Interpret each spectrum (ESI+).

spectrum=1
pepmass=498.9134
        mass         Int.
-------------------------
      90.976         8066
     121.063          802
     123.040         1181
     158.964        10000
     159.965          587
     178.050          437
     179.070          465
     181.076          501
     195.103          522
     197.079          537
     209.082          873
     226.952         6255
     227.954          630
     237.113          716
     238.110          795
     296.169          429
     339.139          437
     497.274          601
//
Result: Reads as inorganic or metal-containing ion. RT 778 s.

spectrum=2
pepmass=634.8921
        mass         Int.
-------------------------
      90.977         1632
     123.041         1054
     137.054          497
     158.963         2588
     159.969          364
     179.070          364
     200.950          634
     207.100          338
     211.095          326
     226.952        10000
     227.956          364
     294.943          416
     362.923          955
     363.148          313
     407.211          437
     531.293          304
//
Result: Reads as inorganic or metal-containing ion. RT 778 s.

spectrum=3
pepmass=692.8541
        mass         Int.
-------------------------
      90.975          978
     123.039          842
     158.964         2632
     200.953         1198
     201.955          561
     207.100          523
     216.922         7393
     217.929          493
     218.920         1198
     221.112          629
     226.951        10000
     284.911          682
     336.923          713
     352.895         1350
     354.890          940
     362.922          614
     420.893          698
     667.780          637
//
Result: Reads as inorganic or metal-containing ion. RT 781 s.

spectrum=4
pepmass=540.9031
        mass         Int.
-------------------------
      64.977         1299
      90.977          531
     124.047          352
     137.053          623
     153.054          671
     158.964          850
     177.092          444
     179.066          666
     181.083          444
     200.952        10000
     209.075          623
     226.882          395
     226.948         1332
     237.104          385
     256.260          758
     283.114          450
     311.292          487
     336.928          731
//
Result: Reads as inorganic or metal-containing ion. A better scan would help confirm this. RT 784 s.

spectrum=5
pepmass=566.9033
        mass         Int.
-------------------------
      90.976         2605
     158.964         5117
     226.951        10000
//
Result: Reads as inorganic or metal-containing ion. RT 789 s.

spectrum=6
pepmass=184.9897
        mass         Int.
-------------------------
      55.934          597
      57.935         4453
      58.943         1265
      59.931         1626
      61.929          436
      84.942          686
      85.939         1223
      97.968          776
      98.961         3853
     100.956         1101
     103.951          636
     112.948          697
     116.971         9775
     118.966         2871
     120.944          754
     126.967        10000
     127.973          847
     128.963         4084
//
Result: Reads as inorganic or metal-containing ion. RT 796 s.

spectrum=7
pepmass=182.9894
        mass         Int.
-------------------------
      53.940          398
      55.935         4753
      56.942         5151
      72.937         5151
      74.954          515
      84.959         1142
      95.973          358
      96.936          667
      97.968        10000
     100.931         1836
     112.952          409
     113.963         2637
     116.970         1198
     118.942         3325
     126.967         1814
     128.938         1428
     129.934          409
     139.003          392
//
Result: Reads as inorganic or metal-containing ion. RT 805 s.

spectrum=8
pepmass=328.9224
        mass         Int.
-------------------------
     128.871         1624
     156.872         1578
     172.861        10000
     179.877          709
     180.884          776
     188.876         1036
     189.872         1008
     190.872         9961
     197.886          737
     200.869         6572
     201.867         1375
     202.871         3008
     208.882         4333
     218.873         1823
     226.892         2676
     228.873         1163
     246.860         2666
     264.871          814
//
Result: Reads as inorganic or metal-containing ion. RT 807 s.

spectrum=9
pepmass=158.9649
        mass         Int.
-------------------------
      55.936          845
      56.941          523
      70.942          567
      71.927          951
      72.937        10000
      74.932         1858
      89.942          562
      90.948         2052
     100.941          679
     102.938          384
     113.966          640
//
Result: Reads as inorganic or metal-containing ion. RT 815 s.

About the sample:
Sample origin: Homo sapiens
Acquired on: maXis
Sample: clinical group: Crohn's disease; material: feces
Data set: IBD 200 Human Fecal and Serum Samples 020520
